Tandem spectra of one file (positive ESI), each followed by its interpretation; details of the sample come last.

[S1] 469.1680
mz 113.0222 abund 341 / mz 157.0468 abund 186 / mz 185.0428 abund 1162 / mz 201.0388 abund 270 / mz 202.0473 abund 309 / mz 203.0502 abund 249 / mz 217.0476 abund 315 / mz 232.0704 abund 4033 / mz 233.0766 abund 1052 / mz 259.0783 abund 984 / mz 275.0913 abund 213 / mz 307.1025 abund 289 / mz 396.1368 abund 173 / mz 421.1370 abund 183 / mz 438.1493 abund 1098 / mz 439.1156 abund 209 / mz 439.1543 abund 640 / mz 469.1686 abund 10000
Tentatively COc1cc(C=CCO)cc(OC)c1OC(CO)COC1OC(CO)C(O)C(O)C1O or a related isomer (C20H30O11, [M+Na]+). Class: Organooxygen compounds. Estimated probability 0.64. RT = 198 s.
Annotated peaks: 157.0468: C5H10NaO4+; 185.0428: C6H10NaO5+; 201.0388: C8H9O6+; 217.0476: C10H10NaO4+; 232.0704: C11H13NaO4+•; 259.0783: C9H16NaO7+; 307.1025: C12H19O9+ (loss of C8H11NaO2); 438.1493: C19H27NaO10+•; 469.1686: C20H30NaO11+ precursor
Structure candidates for C20H30O11 [M+Na]+, most likely first: COc1cc(C=CCO)cc(OC)c1OC(CO)COC1OC(CO)C(O)C(O)C1O 64%; something else 36%

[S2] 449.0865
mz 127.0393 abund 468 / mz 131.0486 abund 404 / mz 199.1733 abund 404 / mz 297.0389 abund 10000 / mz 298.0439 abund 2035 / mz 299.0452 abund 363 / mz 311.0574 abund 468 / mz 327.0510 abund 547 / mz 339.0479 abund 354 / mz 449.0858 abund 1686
[M+H]+ of C24H16O9, probably Mururin A, O=c1cc2oc3cc4c(c5oc(O)cc(c2cc1O)c35)CC(O)C(c1ccc(O)c(O)c1)O4. Class: Flavonoids. Estimated probability 0.77. RT = 282 s.
Annotated peaks: 127.0393: C6H7O3+; 131.0486: C9H7O+; 297.0389: C16H9O6+ (loss of C8H8O3); 327.0510: C17H11O7+ (loss of C7H6O2); 449.0858: C24H17O9+ precursor
Structure candidates for C24H16O9 [M+H]+, most likely first: Mururin A, O=c1cc2oc3cc4c(c5oc(O)cc(c2cc1O)c35)CC(O)C(c1ccc(O)c(O)c1)O4 77%; something else 23%

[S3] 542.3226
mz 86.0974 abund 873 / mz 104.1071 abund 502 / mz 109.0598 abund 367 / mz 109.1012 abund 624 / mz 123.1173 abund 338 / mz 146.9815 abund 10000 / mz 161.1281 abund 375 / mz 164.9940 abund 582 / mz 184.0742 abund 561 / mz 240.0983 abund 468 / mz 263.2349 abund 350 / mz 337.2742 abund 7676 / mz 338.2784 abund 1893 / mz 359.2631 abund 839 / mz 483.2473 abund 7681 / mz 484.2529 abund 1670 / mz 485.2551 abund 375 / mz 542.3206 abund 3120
Ion C26H50NNaO7P+, likely [M+Na]+ of C26H50NO7P; structure open. Class: Glycerophospholipids. Estimated probability 1.00. RT = 404 s.
Annotated peaks: 86.0974: C5H12N+; 104.1071: C5H14NO+; 109.1012: C8H13+; 146.9815: C2H5NaO4P+; 337.2742: C21H37O3+; 483.2473: C23H41NaO7P+ (loss of C3H9N); 542.3206: C26H50NNaO7P+ precursor

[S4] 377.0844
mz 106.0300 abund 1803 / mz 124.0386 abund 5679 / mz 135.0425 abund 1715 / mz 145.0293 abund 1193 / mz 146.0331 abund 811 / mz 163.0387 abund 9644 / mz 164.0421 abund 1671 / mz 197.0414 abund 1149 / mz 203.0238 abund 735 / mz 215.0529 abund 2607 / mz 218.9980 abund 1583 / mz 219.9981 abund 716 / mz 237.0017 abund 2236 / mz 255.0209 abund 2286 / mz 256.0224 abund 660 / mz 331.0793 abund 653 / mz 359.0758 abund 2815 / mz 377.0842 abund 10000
[M+Na]+ of C16H18O9; probably Chlorogenic Acid, O=C(C=Cc1ccc(O)c(O)c1)OC1CC(O)(C(=O)O)CC(O)C1O or a near isomer. Estimated probability 0.90. RT = 183 s.
Annotated peaks: 135.0425: C6H8NaO2+; 145.0293: C9H5O2+; 163.0387: C9H7O3+; 197.0414: C7H10NaO5+ (loss of C9H8O4); 215.0529: C7H12NaO6+ (loss of C9H6O3); 331.0793: C15H16NaO7+ (loss of CH2O2); 377.0842: C16H18NaO9+ precursor
Structure candidates for C16H18O9 [M+Na]+, most likely first: Chlorogenic Acid, O=C(C=Cc1ccc(O)c(O)c1)OC1CC(O)(C(=O)O)CC(O)C1O 40%; Cryptochlorogenic acid, O=C(C=Cc1ccc(O)c(O)c1)OC1C(O)CC(O)(C(=O)O)CC1O 15%; 1-Caffeoylquinic acid, O=C(C=Cc1ccc(O)c(O)c1)OC1(C(=O)O)CC(O)C(O)C(O)C1 8%; O=COC1(O)CC(O)C(OC(=O)C=Cc2ccc(O)c(O)c2)C(O)C1 4%; O=C(C=Cc1ccc(O)c(O)c1)OC1CC(O)C(O)CC1(O)C(=O)O 4%; something else 29%

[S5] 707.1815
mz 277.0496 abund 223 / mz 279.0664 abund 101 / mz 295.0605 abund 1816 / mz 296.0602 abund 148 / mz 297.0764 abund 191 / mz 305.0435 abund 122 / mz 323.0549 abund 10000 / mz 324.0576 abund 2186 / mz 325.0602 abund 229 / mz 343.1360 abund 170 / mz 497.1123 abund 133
Ion formula probably C32H35O18+. Estimated probability 0.80. RT = 208 s.
Annotated peaks: 295.0605: C17H11O5+; 323.0549: C18H11O6+

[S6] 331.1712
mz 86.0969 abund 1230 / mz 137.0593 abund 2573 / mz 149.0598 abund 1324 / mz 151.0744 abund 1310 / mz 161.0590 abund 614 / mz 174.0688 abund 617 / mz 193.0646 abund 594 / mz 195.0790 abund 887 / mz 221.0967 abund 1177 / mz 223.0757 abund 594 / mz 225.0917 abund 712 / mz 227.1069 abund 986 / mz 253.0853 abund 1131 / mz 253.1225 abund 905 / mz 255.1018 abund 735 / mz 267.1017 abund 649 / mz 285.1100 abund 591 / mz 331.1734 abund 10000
Low-mass fragments fit 86.0969 C5H12N+. Often a marker: 86.0969 (leucine or isoleucine immonium); isomers are possible. RT = 229 s

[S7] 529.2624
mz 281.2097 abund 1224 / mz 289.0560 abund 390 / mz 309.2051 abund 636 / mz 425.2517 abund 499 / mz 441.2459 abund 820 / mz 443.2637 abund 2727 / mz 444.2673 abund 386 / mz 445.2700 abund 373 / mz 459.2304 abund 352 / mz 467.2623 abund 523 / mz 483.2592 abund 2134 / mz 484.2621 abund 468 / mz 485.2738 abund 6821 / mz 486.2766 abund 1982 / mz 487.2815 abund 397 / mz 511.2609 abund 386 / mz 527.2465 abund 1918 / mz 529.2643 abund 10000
Losses from the precursor: CO2 to 485.2738, C3H2O3 to 443.2637. RT = 285 s

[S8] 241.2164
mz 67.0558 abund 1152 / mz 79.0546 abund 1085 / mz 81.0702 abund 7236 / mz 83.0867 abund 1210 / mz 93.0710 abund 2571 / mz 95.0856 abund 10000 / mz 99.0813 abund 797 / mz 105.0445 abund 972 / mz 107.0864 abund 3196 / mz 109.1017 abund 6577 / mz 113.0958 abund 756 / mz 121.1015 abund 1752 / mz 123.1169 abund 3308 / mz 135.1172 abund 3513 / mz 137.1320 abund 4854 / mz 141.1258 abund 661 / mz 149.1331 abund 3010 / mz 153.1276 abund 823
Ion C15H29O2+, likely [M+H]+ of C15H28O2; structure open. Estimated probability 0.85. RT = 306 s.
Annotated peaks: 79.0546: C6H7+ (loss of C9H22O2); 81.0702: C6H9+ (loss of C9H20O2); 95.0856: C7H11+ (loss of C8H18O2); 99.0813: C6H11O+ (loss of C9H18O); 107.0864: C8H11+ (loss of C7H18O2); 109.1017: C8H13+ (loss of C7H16O2); 113.0958: C7H13O+ (loss of C8H16O); 121.1015: C9H13+ (loss of C6H16O2); 123.1169: C9H15+ (loss of C6H14O2); 137.1320: C10H17+ (loss of C5H12O2); 153.1276: C10H17O+ (loss of C5H12O)

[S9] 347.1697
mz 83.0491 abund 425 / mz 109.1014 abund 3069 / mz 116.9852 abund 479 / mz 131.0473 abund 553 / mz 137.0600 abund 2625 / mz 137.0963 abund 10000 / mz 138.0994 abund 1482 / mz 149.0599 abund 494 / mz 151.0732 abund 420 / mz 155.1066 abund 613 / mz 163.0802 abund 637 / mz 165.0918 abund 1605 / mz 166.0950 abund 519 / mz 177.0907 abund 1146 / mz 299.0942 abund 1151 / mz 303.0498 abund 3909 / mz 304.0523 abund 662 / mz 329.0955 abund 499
Ion formula probably C16H27O8+. Estimated probability 0.66. RT = 226 s.
Annotated peaks: 83.0491: C5H7O+; 109.1014: C8H13+; 137.0600: C8H9O2+; 137.0963: C9H13O+; 149.0599: C9H9O2+ (loss of C7H18O6); 155.1066: C9H15O2+ (loss of C7H12O6); 165.0918: C10H13O2+ (loss of C6H14O6); 177.0907: C11H13O2+ (loss of C5H14O6)
Structure candidates for C16H26O8 [M+H]+, most likely first: CC1(C)CC(=O)C=C(COCC2OC(O)C(O)C(O)C2O)C1CO 13%; CC1CCC2C=COC(OC3OC(C(O)O)C(C)(O)C(O)C3O)C12 4%; something else 83%

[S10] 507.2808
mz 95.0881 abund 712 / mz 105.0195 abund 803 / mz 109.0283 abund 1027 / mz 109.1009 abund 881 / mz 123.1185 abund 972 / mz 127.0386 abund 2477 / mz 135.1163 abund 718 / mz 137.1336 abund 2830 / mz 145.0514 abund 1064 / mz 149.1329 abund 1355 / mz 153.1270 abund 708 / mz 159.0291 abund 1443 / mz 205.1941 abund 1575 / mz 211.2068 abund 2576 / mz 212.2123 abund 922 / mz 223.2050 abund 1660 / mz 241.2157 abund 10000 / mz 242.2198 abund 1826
Ion formula probably C24H43O11+. Estimated probability 0.52. RT = 285 s.
Annotated peaks: 109.0283: C6H5O2+; 109.1009: C8H13+; 127.0386: C6H7O3+; 135.1163: C10H15+; 149.1329: C11H17+; 153.1270: C10H17O+; 159.0291: C6H7O5+; 205.1941: C15H25+; 211.2068: C14H27O+; 223.2050: C15H27O+; 241.2157: C15H29O2+

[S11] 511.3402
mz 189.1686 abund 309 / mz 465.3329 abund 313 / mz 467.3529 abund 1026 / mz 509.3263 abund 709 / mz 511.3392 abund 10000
Ion C30H48NaO5+, likely [M+Na]+ of C30H48O5; structure open. RT = 367 s

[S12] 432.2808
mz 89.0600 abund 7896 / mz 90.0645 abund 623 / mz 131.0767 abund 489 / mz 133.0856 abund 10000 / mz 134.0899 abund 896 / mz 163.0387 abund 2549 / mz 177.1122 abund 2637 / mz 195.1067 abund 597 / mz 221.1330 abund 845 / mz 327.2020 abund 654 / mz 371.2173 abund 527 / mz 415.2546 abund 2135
[M+NH4]+ of C18H38O10, probably Nonaethylene glycol, OCCOCCOCCOCCOCCOCCOCCOCCOCCO. Class: Organooxygen compounds. Estimated probability 0.85. RT = 210 s.
Annotated peaks: 89.0600: C4H9O2+ (*CCOCCO); 133.0856: C6H13O3+ (*CCOCCOCCO); 163.0387: C9H7O3+; 177.1122: C8H17O4+ (*CCOCCOCCOCCO); 221.1330: C17H17+; 327.2020: C14H31O8+ (*OCCOCCOCCOCCOCCOCCOCCO); 415.2546: C18H39O10+ (loss of NH3)
Structure candidates for C18H38O10 [M+NH4]+, most likely first: Nonaethylene glycol, OCCOCCOCCOCCOCCOCCOCCOCCOCCO 85%; something else 15%

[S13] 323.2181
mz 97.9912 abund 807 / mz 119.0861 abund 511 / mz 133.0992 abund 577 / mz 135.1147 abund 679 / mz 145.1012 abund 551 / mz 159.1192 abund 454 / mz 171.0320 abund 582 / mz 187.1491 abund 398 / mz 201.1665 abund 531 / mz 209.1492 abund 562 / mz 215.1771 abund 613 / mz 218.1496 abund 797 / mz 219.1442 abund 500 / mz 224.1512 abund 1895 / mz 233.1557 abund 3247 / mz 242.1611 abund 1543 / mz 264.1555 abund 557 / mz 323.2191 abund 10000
Low-mass fragments fit 119.0861 C9H11+. RT = 366 s

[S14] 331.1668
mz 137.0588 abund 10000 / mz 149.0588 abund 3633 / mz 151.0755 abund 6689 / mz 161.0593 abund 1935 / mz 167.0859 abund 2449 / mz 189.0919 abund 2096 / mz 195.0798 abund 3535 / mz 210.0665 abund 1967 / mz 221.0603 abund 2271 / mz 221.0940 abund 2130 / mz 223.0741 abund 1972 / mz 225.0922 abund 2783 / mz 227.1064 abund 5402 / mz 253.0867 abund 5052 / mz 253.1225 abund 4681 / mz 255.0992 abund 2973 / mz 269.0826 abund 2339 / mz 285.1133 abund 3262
Likely calcium adduct ion: CaC15H28N2O2Na+. Estimated probability 0.53. RT = 227 s

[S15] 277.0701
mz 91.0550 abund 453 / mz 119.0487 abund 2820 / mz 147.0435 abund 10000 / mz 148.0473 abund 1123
Ion C14H13O6+, likely [M+H]+ of C14H12O6; structure open. Class: Cinnamic acids and derivatives. Estimated probability 0.75. RT = 222 s.
Annotated peaks: 91.0550: C7H7+ (loss of C7H6O6); 119.0487: C8H7O+ (loss of C6H6O5); 147.0435: C9H7O2+ (loss of C5H6O4)

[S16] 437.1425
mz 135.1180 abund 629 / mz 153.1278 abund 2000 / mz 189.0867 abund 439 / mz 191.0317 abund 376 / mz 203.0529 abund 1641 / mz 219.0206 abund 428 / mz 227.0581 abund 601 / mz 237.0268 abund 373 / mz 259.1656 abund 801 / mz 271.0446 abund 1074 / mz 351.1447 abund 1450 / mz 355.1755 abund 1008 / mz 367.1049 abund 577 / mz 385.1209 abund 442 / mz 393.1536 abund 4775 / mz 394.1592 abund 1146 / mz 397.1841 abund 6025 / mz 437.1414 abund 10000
Losses from the precursor: CO2 to 393.1536. Low-mass fragments fit 153.1278 C10H17O+. RT = 259 s

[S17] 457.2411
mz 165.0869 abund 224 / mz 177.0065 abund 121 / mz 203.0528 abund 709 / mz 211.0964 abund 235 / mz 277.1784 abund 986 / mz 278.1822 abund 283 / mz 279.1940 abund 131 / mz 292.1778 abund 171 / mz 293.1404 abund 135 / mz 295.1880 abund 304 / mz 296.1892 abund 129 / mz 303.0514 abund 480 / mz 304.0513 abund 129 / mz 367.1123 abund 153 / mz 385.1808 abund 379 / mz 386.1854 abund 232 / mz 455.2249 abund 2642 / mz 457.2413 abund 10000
Ion formula C21H38NaO9+; adduct and structure open. A better scan would help confirm this. RT = 236 s

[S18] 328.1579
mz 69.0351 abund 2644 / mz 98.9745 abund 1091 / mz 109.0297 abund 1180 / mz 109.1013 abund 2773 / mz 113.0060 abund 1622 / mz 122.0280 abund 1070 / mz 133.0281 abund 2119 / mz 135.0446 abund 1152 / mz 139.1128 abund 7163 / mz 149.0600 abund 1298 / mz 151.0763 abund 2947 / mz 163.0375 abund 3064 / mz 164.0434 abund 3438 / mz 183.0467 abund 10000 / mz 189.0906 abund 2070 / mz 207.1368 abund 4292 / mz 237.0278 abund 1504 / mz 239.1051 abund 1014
Low-mass fragments fit 109.1013 C8H13+. RT = 214 s

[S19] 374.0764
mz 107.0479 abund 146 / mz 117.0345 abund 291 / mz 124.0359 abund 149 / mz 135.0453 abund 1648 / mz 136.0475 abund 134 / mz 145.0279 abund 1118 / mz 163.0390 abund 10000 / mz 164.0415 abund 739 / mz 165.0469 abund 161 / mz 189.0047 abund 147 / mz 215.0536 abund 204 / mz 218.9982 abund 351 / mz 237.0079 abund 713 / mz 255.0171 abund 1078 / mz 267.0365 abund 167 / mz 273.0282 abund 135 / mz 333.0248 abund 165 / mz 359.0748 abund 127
No annotation. RT = 184 s

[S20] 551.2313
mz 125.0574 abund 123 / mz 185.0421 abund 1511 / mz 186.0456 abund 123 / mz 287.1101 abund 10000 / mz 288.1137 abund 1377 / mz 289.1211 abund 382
Ion formula probably C22H40NaO14+. Estimated probability 0.70. RT = 106 s.
Annotated peaks: 185.0421: C6H10NaO5+; 287.1101: C11H20NaO7+

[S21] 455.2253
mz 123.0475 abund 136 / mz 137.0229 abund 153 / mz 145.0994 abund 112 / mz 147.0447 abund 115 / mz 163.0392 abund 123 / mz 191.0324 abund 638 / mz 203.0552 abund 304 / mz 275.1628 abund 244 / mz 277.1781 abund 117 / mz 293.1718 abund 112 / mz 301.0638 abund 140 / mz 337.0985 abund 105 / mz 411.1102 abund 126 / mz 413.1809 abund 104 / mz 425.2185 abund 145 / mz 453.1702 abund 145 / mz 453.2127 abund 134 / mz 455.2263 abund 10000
Ion formula probably C21H36NaO9+. Estimated probability 0.85. RT = 232 s.
Annotated peaks: 137.0229: C7H5O3+; 147.0447: C9H7O2+; 163.0392: C9H7O3+; 191.0324: C8H8NaO4+; 203.0552: C8H11O6+; 275.1628: C15H24NaO3+ (loss of C6H12O6); 277.1781: C15H26NaO3+ (loss of C6H10O6); 293.1718: C15H26NaO4+ (loss of C6H10O5); 455.2263: C21H36NaO9+ precursor

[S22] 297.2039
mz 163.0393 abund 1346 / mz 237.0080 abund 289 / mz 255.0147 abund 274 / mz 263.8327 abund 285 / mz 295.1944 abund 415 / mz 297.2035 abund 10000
Ion formula probably C15H30NaO4+. RT = 240 s

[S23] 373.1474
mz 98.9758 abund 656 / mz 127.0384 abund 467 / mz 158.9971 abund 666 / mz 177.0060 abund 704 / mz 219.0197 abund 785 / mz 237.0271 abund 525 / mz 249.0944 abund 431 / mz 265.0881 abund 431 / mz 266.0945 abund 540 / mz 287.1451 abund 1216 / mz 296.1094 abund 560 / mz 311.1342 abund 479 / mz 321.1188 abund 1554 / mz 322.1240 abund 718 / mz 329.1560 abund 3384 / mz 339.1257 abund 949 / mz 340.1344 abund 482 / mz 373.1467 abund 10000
Ion C15H26NaO9+, likely [M+Na]+ of C15H26O9; structure open. Class: Fatty Acyls. Estimated probability 0.89. RT = 262 s.
Annotated peaks: 127.0384: C6H7O3+; 249.0944: C8H18NaO7+ (loss of C7H8O2); 265.0881: C8H18NaO8+ (loss of C7H8O); 287.1451: C12H24NaO6+ (loss of C3H2O3); 311.1342: C12H23O9+ (loss of C3H3Na); 321.1188: C13H21O9+ (loss of C2H5Na); 329.1560: C14H26NaO7+ (loss of CO2); 373.1467: C15H26NaO9+ precursor
Structure candidates for C15H26O9 [M+Na]+, most likely first: CCCCCCOC1OC(COC(=O)CC(=O)O)C(O)C(O)C1O (in silico) 20%; something else 80%

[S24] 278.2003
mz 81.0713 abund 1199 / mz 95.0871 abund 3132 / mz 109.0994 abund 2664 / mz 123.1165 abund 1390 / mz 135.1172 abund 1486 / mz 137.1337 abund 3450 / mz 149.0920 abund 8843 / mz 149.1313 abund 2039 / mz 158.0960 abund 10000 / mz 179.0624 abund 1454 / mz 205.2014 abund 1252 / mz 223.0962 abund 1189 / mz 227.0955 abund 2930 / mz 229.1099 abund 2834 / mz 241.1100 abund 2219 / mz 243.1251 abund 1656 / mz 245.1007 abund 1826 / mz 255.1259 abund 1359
No annotation. RT = 306 s

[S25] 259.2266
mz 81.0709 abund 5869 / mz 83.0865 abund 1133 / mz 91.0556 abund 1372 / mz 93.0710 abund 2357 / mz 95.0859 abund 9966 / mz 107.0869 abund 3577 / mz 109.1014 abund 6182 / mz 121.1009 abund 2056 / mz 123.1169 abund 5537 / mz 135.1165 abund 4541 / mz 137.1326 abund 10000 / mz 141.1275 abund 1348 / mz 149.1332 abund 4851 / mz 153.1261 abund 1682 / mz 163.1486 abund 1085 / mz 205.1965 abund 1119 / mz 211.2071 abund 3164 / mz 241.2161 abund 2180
Ion C15H31O3+, likely [M+H]+ of C15H30O3; structure open. Estimated probability 0.83. RT = 305 s.
Annotated peaks: 81.0709: C6H9+ (loss of C9H22O3); 83.0865: C6H11+ (loss of C9H20O3); 95.0859: C7H11+ (loss of C8H20O3); 109.1014: C8H13+ (loss of C7H18O3); 121.1009: C9H13+ (loss of C6H18O3); 123.1169: C9H15+ (loss of C6H16O3); 135.1165: C10H15+ (loss of C5H16O3); 137.1326: C10H17+ (loss of C5H14O3); 141.1275: C9H17O+ (loss of C6H14O2); 163.1486: C12H19+ (loss of C3H12O3); 241.2161: C15H29O2+ (loss of H2O)

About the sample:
Source given for the study: food metagenome
Instrument: maXis
Preparation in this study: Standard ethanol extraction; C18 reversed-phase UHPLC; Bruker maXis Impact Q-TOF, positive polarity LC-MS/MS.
Run details: extract: ethanol; method: C18 RP-UHPLC, positive mode, maXis Impact; treatment: raw; material: barlett pear
Title: GFOP - Food - Plate12 fruit vegetable
Tags: Global FoodOmics, food, fruit, vegetable, GFOP, metabolome
